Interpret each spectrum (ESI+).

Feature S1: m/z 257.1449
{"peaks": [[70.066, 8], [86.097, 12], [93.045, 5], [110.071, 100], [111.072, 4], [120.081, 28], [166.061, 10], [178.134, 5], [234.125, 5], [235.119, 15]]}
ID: Low-mass fragments fit 120.081 C8H10N+, 86.097 C5H12N+. Possible markers: 120.081 (phenylalanine immonium). Retention time: 170 s.

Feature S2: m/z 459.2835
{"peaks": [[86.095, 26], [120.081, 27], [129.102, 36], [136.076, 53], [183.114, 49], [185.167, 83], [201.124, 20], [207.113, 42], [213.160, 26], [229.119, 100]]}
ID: Low-mass fragments fit 120.081 C8H10N+, 86.095 C5H12N+. Possible markers: 120.081 (phenylalanine immonium), 86.095 (leucine or isoleucine immonium). Retention time: 177 s.

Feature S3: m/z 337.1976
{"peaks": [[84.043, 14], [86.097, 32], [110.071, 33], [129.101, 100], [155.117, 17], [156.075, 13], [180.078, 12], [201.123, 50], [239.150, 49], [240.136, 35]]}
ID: Candidate ion formulas, none certain: C14H29N2O7+ (79% of fragment height). Low-mass fragments fit 86.097 C5H12N+, 84.043 C4H6NO+. Possible markers: 86.097 (leucine or isoleucine immonium). Retention time: 147 s.

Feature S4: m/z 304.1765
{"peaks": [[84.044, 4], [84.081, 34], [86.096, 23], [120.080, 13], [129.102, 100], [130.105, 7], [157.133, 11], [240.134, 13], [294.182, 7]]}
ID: Tentative composition C15H22N5O2+. The call may need more than this one scan. Retention time: 162 s.
Peaks: 84.044 C4H6NO+; 84.081 C5H10N+; 86.096 C5H12N+; 120.080 C8H10N+; 157.133 C8H17N2O+; 240.134 C14H16N4+•
Ranked candidates for C15H21N5O2 [M+H]+: N=C(N)NCCCC1NC(=O)C(Cc2ccccc2)NC1=O 0.31; something else 0.69

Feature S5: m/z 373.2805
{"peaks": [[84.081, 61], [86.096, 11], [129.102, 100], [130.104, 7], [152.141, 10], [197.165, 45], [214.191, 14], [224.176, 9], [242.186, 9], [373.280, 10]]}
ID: [M+H]+ of C18H36N4O4; a weak lead is Leu-Lys-Leu, CC(C)CC(N)C(=O)NC(CCCCN)C(=O)NC(CC(C)C)C(=O)O or something close to it. Likely class: Polypeptides. Retention time: 99 s.
Peaks: 84.081 C5H10N+; 86.096 C5H12N+; 197.165 C11H21N2O+; 214.191 C11H24N3O+; 373.280 precursor

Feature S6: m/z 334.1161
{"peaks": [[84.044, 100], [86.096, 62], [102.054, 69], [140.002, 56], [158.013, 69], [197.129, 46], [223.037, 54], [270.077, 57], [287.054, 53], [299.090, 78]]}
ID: Low-mass fragments fit 102.054 C4H8NO2+, 86.096 C5H12N+, 84.044 C4H6NO+. Possible markers: 86.096 (leucine or isoleucine immonium), 84.044 (glutamate or glutamine fragment). Retention time: 151 s.

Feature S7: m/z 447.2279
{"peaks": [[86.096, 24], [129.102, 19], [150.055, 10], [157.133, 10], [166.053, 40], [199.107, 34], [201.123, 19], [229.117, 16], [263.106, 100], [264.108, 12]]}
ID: Ion C19H35N4O6S+, likely [M+H]+ of C19H34N4O6S; structure open. Likely class: Polypeptides. Retention time: 139 s.
Peaks: 86.096 C5H12N+; 157.133 C8H17N2O+; 166.053 C5H12NO3S+; 199.107 C9H15N2O3+; 201.123 C9H17N2O3+; 229.117 C10H17N2O4+; 263.106 C10H19N2O4S+

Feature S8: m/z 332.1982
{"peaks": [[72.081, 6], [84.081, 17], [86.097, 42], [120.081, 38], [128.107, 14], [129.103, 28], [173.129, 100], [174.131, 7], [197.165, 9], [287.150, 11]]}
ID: Candidate ion formulas, none certain: C18H26N3O3+ (79% of fragment height). Low-mass fragments fit 128.107 C7H14NO+, 120.081 C8H10N+, 86.097 C5H12N+, 84.081 C5H10N+, 72.081 C4H10N+. Possible markers: 120.081 (phenylalanine immonium), 86.097 (leucine or isoleucine immonium), 84.081 (lysine or pipecolate immonium). Retention time: 177 s.

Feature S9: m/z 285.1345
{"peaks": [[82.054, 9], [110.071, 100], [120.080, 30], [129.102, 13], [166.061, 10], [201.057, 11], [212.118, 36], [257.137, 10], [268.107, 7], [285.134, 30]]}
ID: [M+H]+ of C15H16N4O2; a weak lead is CYCLO(-HIS-PHE), O=C1NC(Cc2cnc[nH]2)C(=O)NC1Cc1ccccc1 or something close to it. Likely class: Carboxylic acids and derivatives. Retention time: 54 s.
Peaks: 110.071 C5H8N3+; 120.080 C8H10N+; 166.061 C7H8N3O2+; 212.118 C13H14N3+ loss of C2H3NO2; 257.137 C14H17N4O+ loss of CO; 268.107 C15H14N3O2+ loss of NH3; 285.134 precursor
Ranked candidates: CYCLO(-HIS-PHE), O=C1NC(Cc2cnc[nH]2)C(=O)NC1Cc1ccccc1 as [M+H]+ 0.70; Phe-his, NC(Cc1ccccc1)C(=O)NC(Cc1cnc[nH]1)C(=O)O as [M+H-H2O]+ 0.09; something else 0.21

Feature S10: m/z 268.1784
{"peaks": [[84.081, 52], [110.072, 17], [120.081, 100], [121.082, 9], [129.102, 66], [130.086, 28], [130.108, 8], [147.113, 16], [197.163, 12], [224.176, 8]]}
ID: Low-mass fragments fit 120.081 C8H10N+, 84.081 C5H10N+. Possible markers: 120.081 (phenylalanine immonium), 84.081 (lysine or pipecolate immonium). Retention time: 177 s.

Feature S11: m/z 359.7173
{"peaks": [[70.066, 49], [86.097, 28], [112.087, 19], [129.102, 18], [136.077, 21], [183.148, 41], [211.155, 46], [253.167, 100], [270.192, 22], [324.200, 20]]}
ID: Not annotated. Retention time: 176 s.

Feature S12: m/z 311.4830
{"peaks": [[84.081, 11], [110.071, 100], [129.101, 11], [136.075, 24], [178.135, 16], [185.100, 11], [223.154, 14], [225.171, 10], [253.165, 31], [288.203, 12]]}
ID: Low-mass fragments fit 84.081 C5H10N+. Retention time: 56 s.

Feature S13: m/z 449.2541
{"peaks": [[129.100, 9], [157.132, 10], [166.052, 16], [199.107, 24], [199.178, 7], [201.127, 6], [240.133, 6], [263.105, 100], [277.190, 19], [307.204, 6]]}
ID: Candidate ion formulas, none certain: C26H33N4O3+ (88% of fragment height). Retention time: 126 s.

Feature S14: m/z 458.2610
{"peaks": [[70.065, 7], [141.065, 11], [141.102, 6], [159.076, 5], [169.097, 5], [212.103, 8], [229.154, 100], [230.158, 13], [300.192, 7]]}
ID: Low-mass fragments fit 141.102 C7H13N2O+, 141.065 C6H9N2O2+, 70.065 C4H8N+. Retention time: 145 s.

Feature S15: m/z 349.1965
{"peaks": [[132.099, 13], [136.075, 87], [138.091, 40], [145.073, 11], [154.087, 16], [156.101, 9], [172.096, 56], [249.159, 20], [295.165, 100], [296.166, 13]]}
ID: Candidate ion formulas, none certain: C15H29N2O7+ (65% of fragment height). Low-mass fragments fit 138.091 C8H12NO+. Retention time: 91 s.

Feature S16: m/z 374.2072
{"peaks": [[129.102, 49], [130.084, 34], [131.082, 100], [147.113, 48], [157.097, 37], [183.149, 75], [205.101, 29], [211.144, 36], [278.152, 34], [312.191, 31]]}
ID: Candidate ion formulas, none certain: C20H28N3O4+ (84% of fragment height). Retention time: 153 s.

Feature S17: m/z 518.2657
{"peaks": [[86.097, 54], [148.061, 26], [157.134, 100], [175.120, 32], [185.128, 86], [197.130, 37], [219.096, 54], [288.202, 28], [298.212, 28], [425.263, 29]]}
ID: Low-mass fragments fit 157.134 C8H17N2O+, 86.097 C5H12N+. Possible markers: 86.097 (leucine or isoleucine immonium). Retention time: 167 s.

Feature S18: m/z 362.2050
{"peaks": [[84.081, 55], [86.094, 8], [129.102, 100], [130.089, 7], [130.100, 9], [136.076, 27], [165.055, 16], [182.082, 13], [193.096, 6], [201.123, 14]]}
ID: Low-mass fragments fit 136.076 C8H10NO+, 84.081 C5H10N+. Possible markers: 136.076 (tyrosine immonium), 84.081 (lysine or pipecolate immonium). Retention time: 65 s.

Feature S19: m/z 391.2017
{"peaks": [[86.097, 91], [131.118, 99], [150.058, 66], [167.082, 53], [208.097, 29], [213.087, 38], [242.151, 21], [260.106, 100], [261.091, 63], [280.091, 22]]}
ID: [M+H]+ of C16H30N4O5S; a weak lead is Leu-Gln-Met, CSCCC(NC(=O)C(CCC(N)=O)NC(=O)C(N)CC(C)C)C(=O)O or something close to it. Likely class: Polypeptides. Retention time: 155 s.
Peaks: 86.097 C5H12N+; 131.118 C6H15N2O+; 150.058 C5H12NO2S+; 208.097 C11H14NO3+; 213.087 C9H13N2O4+; 260.106 C10H18N3O3S+; 261.091 C10H17N2O4S+
Ranked candidates for C16H30N4O5S [M+H]+: Leu-Gln-Met, CSCCC(NC(=O)C(CCC(N)=O)NC(=O)C(N)CC(C)C)C(=O)O 0.18; Ile-Gln-Met, CCC(C)C(N)C(=O)NC(CCC(N)=O)C(=O)NC(CCSC)C(=O)O 0.05; something else 0.77

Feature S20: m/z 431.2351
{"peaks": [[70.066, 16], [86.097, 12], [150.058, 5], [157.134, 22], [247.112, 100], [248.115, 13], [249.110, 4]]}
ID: Tentative composition C19H35N4O5S+. A better scan would help confirm this. Retention time: 181 s.

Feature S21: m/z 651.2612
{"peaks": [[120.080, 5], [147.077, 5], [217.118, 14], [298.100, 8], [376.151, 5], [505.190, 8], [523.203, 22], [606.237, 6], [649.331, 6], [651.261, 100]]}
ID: Candidate ion formulas, none certain: C27H43N2O16+ (95% of fragment height). Precursor loses CH3NO to 606.237. Low-mass fragments fit 120.080 C8H10N+. Possible markers: 120.080 (phenylalanine immonium). Retention time: 152 s.

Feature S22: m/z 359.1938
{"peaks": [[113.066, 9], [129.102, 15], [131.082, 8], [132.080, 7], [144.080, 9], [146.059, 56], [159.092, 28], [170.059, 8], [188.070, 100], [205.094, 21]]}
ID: Ion C20H27N2O4+, likely [M+H]+ of C20H26N2O4; structure open. Retention time: 123 s.
Peaks: 131.082 C5H11N2O2+; 132.080 C9H10N+; 144.080 C10H10N+; 146.059 C9H8NO+; 159.092 C10H11N2+; 170.059 C11H8NO+; 188.070 C11H10NO2+

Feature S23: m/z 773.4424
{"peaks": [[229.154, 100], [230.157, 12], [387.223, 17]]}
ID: Tentative composition C34H61N8O12+. This ion alone may not settle the call. Retention time: 106 s.
Peaks: 229.154 C11H21N2O3+

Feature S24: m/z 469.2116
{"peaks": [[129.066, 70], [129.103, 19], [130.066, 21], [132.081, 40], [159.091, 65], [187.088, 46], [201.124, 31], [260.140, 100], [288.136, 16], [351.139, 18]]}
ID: [M+H]+ of C24H28N4O6; a weak lead is CC(O)C(N)C(=O)NC(Cc1c[nH]c2ccccc12)C(=O)NC(Cc1ccc(O)cc1)C(=O)O or something close to it. Likely class: Polypeptides. Retention time: 187 s.
Peaks: 129.066 C5H9N2O2+; 130.066 C9H8N+; 132.081 C9H10N+; 159.091 C10H11N2+; 201.124 C12H15N3+•; 260.140 C16H20O3+•; 288.136 C20H18NO+; 351.139 C16H21N3O6+•
Ranked candidates for C24H28N4O6 [M+H]+: CC(O)C(N)C(=O)NC(Cc1c[nH]c2ccccc12)C(=O)NC(Cc1ccc(O)cc1)C(=O)O 0.67; something else 0.33

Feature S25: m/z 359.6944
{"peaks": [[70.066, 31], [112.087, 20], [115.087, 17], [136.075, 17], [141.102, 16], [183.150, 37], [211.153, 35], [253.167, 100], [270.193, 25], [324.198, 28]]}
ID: Low-mass fragments fit 141.102 C7H13N2O+, 136.075 C8H10NO+, 70.066 C4H8N+. Possible markers: 136.075 (tyrosine immonium), 70.066 (proline immonium). Retention time: 175 s.

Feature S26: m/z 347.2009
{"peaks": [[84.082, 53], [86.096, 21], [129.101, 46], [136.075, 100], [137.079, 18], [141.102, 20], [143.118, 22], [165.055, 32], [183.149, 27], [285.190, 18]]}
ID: Low-mass fragments fit 141.102 C7H13N2O+, 86.096 C5H12N+. Possible markers: 86.096 (leucine or isoleucine immonium). Retention time: 166 s.

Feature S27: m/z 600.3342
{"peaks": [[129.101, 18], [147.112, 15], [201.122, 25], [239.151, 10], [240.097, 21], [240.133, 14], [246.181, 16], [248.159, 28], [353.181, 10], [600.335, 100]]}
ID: Tentative composition C26H46N7O9+. Retention time: 68 s.
Peaks: 147.112 C6H15N2O2+; 201.122 C9H17N2O3+; 240.133 C11H18N3O3+; 353.181 C16H25N4O5+; 600.335 precursor

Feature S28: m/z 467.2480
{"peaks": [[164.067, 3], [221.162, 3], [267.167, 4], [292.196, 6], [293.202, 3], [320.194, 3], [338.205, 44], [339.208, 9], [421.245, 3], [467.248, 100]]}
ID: Ion C20H36N4NaO7+, likely [M+Na]+ of C20H36N4O7; structure open. This ion alone may not settle the call. Retention time: 106 s.
Peaks: 221.162 C11H22N2NaO+; 292.196 C14H27N3NaO2+; 467.248 precursor

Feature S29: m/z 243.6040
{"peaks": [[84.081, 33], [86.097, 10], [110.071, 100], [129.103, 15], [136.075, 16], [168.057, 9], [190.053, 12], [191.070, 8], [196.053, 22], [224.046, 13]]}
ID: No annotation. Retention time: 64 s.

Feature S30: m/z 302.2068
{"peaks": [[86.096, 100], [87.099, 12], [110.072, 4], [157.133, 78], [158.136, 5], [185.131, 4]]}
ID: [M+H]+ of C14H27N3O4; a weak lead is Ala-Ile-Val, CCC(C)C(NC(=O)C(C)N)C(=O)NC(C(=O)O)C(C)C or something close to it. Retention time: 136 s.
Peaks: 86.096 C5H12N+; 157.133 C8H17N2O+
Ranked candidates for C14H27N3O4 [M+H]+: Ala-Ile-Val, CCC(C)C(NC(=O)C(C)N)C(=O)NC(C(=O)O)C(C)C 0.58; Ala-Leu-Val, CC(C)CC(NC(=O)C(C)N)C(=O)NC(C(=O)O)C(C)C 0.06; something else 0.36

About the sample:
Organism: Homo sapiens
Acquired on: maXis
Study design: Human breast milk from mothers of late preterm infants was profiled by untargeted metabolomics.
Preparation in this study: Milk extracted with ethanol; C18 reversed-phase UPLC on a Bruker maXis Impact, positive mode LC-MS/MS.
Run details: clinical group: healthy; material: breast milk; extract: ethanol; method: C18 RP-UPLC, positive mode, Bruker maXis Impact
